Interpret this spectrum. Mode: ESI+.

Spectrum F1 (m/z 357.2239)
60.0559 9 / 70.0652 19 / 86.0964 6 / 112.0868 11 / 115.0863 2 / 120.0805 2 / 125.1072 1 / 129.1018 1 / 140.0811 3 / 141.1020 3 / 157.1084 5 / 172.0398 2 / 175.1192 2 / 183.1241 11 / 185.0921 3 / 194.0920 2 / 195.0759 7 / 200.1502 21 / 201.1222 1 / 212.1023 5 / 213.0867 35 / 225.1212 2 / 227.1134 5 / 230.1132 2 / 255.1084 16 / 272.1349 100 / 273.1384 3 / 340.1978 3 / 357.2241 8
Formula candidates: C15H29N6O4+ 0.42. Small ions: 112.0868 C5H10N3+, 86.0964 C5H12N+, 70.0652 C4H8N+. Elutes at 2.9 min.

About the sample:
Source given for the study: Mammalia
Mass spectrometer: Q Exactive
Preparation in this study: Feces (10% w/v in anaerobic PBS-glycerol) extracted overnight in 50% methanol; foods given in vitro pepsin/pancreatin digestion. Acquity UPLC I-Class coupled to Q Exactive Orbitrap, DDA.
Method: LC-MS/MS, Q Exactive, DDA
Material: in vitro digested food
Extract: 50% methanol
Dataset: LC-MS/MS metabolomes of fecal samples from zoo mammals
Keywords: Feces
Repository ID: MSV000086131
